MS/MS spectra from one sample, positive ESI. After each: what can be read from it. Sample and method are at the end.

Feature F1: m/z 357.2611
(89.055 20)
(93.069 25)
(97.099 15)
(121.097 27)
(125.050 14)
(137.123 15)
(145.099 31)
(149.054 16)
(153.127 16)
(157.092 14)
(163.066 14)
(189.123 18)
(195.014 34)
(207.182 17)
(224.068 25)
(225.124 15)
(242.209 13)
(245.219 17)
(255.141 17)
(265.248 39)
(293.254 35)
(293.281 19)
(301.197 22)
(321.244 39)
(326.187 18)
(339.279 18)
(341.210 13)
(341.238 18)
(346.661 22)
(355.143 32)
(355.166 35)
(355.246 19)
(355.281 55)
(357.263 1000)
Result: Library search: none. No formula scored well. Mass differences fit C4H8 to 301.197. Low-mass fragments fit 97.099 C7H13+. Elutes at 4.4 min.

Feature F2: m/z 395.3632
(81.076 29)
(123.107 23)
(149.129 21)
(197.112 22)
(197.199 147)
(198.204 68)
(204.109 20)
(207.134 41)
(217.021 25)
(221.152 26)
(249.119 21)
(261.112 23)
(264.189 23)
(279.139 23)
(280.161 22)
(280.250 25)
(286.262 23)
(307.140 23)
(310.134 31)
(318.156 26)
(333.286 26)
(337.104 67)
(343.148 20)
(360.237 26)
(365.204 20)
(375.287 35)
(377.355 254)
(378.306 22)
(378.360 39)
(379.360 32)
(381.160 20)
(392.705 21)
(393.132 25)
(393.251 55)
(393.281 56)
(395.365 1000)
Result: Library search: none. Formula candidates: C24H47N2O2+ 0.79. If right, neutral C24H46N2O2, [M+H]+. Under C24H47N2O2+: assigned ions: 377.355 C24H45N2O+, 333.286 C21H37N2O+, 197.199 C12H25N2+, 149.129 C6H17N2O2+. Elutes at 4.2 min.

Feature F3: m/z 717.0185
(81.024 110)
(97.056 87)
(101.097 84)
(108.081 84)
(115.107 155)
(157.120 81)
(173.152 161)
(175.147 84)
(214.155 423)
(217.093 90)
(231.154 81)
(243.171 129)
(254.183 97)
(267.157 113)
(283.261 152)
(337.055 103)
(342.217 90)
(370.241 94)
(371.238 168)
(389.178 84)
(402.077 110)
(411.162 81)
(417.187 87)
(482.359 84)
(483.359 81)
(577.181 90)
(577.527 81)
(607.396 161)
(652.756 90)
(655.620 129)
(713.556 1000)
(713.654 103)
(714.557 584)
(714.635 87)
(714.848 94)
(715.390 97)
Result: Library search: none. No formula scored well. Low-mass fragments fit 108.081 C7H10N+, 101.097 C6H13O+. Elutes at 7.0 min.

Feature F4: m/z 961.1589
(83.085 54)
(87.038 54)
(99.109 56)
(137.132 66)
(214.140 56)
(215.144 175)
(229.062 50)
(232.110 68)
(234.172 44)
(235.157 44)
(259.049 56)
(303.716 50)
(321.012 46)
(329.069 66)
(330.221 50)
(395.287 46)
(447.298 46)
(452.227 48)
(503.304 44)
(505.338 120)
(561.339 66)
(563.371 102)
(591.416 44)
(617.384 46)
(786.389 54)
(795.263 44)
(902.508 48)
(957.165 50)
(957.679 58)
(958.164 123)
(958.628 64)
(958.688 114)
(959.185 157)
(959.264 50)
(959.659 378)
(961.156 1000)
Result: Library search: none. No formula scored well. Low-mass fragments fit 137.132 C10H17+, 83.085 C6H11+. Elutes at 7.3 min.

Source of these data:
Species: Homo sapiens
Mass spectrometer: maXis
Clinical group: healthy
Material: skin
Data set: DrugMetabolism
